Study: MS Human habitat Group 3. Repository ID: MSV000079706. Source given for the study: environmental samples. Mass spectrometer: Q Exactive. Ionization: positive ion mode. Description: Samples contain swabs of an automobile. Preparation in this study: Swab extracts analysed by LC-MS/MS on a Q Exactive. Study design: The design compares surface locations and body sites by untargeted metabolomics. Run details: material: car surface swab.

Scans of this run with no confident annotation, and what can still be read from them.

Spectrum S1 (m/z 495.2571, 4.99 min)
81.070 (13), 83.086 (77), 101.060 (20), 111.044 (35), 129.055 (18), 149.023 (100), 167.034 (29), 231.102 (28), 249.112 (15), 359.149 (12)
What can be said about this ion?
Ion C26H39O9+, likely [M+H]+ of C26H38O9; structure open.
Fragment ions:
81.070 = C6H9+
83.086 = C6H11+
101.060 = C5H9O2+
111.044 = C6H7O2+
129.055 = C6H9O3+
149.023 = C8H5O3+
167.034 = C8H7O4+
231.102 = C14H15O3+
249.112 = C14H17O4+
Possible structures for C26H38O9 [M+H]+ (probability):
O=C(O)CCCCC(=O)OCCCCCCOC(=O)c1ccc(C(=O)OCCCCCCO)cc1 (0.13)
none of these (0.87)

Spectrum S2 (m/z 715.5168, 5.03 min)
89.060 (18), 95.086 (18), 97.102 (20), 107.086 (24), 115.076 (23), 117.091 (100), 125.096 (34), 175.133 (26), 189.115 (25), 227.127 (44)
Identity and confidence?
Tentatively PPG (12), CC(O)COC(C)COC(C)COC(C)COC(C)COC(C)COC(C)COC(C)COC(C)COC(C)COC(C)COC(C)CO or a related isomer (C36H74O13, [M+H]+). This scan alone may not settle the call.
Fragment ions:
89.060 = C4H9O2+
95.086 = C7H11+
97.102 = C7H13+
107.086 = C8H11+
115.076 = C6H11O2+
117.091 = C6H13O2+
175.133 = C9H19O3+
227.127 = C12H19O4+
Possible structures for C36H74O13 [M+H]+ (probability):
PPG (12), CC(O)COC(C)COC(C)COC(C)COC(C)COC(C)COC(C)COC(C)COC(C)COC(C)COC(C)COC(C)CO (0.43)
none of these (0.57)

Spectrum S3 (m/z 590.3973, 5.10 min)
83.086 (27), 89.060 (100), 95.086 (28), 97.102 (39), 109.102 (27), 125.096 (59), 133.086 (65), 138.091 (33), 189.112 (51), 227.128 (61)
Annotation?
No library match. No confident formula. Low-mass fragments fit 133.086 C6H13O3+, 109.102 C8H13+, 97.102 C7H13+, 95.086 C7H11+, 89.060 C4H9O2+, 83.086 C6H11+. Commonly read as 133.086 (polyethylene glycol unit), 89.060 (polyethylene glycol unit), though other structures fit.

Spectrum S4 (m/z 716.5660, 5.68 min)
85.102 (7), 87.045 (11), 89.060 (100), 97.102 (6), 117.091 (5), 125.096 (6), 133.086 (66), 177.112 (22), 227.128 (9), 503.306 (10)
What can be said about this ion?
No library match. Tentative formulas, best first: C40H78NO9+ (score 0.84, explains 88%). Top candidate: [M+H]+ of C40H77NO9. Under C40H78NO9+: assigned ions: 227.128 C12H19O4+, 117.091 C6H13O2+, 97.102 C7H13+, 87.045 C4H7O2+, 85.102 C6H13+.

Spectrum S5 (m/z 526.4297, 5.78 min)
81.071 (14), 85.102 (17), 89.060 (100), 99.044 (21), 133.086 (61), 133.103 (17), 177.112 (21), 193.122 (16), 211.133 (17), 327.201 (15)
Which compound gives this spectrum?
Ion C27H60NO8+, likely [M+NH4]+ of C27H56O8; structure open. This scan alone may not settle the call.
Fragment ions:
81.071 = C6H9+
85.102 = C6H13+
99.044 = C5H7O2+
193.122 = C12H17O2+
211.133 = C12H19O3+
327.201 = C14H31O8+
Possible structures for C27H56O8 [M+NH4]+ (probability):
CCCCCCCCCCCCCOCCOCCOCCOCCOCCOCCOCCO (0.14)
CCCCCCCCCCCC(C)OCCOCCOCCOCCOCCOCCOCCO (in silico) (0.07)
none of these (0.79)

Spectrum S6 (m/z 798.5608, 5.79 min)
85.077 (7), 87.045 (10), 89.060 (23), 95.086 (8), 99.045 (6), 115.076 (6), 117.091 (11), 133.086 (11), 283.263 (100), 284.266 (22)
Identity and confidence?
Ion C40H80NO14+, likely [M+NH4]+ of C40H76O14; structure open. This scan alone may not settle the call.
Fragment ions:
87.045 = C4H7O2+
89.060 = C4H9O2+
95.086 = C7H11+
99.045 = C5H7O2+
115.076 = C6H11O2+
117.091 = C6H13O2+
133.086 = C6H13O3+
283.263 = C18H35O2+
Possible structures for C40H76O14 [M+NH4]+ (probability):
CCCCCCCCCCCCCCCC(=O)OCCOCCOCCOCCOCCOCCOCCOCCOCCOC(=O)CCCCC(=O)O (0.11)
none of these (0.89)

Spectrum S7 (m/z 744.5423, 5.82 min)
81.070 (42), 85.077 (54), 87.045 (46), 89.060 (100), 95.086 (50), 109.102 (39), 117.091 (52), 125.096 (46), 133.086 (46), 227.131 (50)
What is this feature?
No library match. No confident formula. Low-mass fragments fit 133.086 C6H13O3+, 117.091 C6H13O2+, 109.102 C8H13+, 95.086 C7H11+, 89.060 C4H9O2+, 87.045 C4H7O2+, 85.077 C4H9N2+, 81.070 C6H9+. Commonly read as 133.086 (polyethylene glycol unit), 89.060 (polyethylene glycol unit), though other structures fit.

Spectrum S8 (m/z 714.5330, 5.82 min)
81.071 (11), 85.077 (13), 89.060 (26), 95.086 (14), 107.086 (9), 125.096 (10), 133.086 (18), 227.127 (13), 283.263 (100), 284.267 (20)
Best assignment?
Best ion formula, uncertain: C36H76NO12+. This scan alone may not settle the call.
Fragment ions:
81.071 = C6H9+
89.060 = C4H9O2+
95.086 = C7H11+
107.086 = C8H11+
133.086 = C6H13O3+
227.127 = C12H19O4+
283.263 = C18H35O2+
Possible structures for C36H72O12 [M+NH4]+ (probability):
CCCCCCCCCCCCCCCC(=O)OCCOCCOCCOCCOCCOCCOCCOCCOCCOCCO (0.45)
none of these (0.55)

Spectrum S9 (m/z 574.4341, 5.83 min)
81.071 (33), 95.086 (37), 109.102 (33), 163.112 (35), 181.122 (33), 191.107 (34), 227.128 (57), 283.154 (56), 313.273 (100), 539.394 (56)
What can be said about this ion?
Best ion formula, uncertain: C31H60NO8+. This scan alone may not settle the call.
Fragment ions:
81.071 = C6H9+
95.086 = C7H11+
109.102 = C8H13+
163.112 = C11H15O+
181.122 = C11H17O2+
191.107 = C12H15O2+
227.128 = C12H19O4+
283.154 = C15H23O5+
313.273 = C19H37O3+
539.394 = C31H55O7+

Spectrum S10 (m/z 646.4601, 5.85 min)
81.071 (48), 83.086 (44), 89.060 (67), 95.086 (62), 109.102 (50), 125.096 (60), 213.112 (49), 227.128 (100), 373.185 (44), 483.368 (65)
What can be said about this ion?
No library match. No confident formula. Low-mass fragments fit 109.102 C8H13+, 95.086 C7H11+, 89.060 C4H9O2+, 83.086 C6H11+, 81.071 C6H9+. Commonly read as 89.060 (polyethylene glycol unit), though other structures fit.

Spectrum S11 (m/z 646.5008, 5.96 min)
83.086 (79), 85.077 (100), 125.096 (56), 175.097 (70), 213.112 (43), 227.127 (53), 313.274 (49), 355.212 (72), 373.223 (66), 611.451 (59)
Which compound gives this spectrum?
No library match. No confident formula. Low-mass fragments fit 85.077 C4H9N2+, 83.086 C6H11+.

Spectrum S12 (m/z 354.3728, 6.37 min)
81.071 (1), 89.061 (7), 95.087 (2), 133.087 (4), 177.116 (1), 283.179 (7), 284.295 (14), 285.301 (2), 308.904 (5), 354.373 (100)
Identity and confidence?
Likely amylamine-C18:0, CCCCCCCCCCCCCCCCCC(=O)NCCCCC or a close isomer (C23H47NO, [M+H]+).

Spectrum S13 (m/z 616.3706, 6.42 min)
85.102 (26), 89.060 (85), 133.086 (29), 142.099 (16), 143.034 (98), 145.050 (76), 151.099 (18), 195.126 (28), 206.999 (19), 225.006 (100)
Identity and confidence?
Best ion formula, uncertain: C28H58NO11S+. Likely class: Fatty Acyls.
Fragment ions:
85.102 = C6H13+
89.060 = C4H9O2+
133.086 = C6H13O3+
143.034 = C6H7O4+
145.050 = C6H9O4+
151.099 = C9H13NO+•
195.126 = C11H17NO2+•
206.999 = C2H7O11+
225.006 = C6H9O7S+

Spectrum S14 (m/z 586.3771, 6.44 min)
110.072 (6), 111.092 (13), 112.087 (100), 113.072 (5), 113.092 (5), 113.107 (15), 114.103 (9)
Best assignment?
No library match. No confident formula. Low-mass fragments fit 114.103 C5H12N3+, 113.107 C6H13N2+, 112.087 C5H10N3+, 111.092 C6H11N2+, 110.072 C5H8N3+.

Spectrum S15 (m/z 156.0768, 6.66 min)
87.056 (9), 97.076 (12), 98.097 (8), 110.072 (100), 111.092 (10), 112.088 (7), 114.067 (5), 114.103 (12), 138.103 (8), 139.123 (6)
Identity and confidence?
[M+H]+ of C6H9N3O2; best candidate, uncertain: histidine, NC(Cc1c[nH]cn1)C(=O)O.
Fragment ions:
87.056 = C3H7N2O+
97.076 = C5H9N2+
110.072 = C5H8N3+
114.067 = C4H8N3O+
Possible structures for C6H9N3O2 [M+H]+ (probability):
histidine, NC(Cc1c[nH]cn1)C(=O)O (0.54)
none of these (0.46)

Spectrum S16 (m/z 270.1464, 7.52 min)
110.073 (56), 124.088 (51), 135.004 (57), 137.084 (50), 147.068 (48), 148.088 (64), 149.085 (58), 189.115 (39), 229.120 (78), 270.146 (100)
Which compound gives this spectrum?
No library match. No confident formula. Neutral losses: C6H10O4 to 124.088.

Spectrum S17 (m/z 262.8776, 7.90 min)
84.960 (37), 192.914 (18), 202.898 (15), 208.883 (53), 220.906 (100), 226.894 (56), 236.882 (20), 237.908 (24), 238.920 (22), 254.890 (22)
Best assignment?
Reads as inorganic or metal-containing ion.

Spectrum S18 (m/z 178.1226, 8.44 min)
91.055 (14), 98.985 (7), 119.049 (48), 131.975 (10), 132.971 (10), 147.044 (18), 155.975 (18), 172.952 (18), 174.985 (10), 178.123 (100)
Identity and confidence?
Best ion formula, uncertain: C11H16NO+.
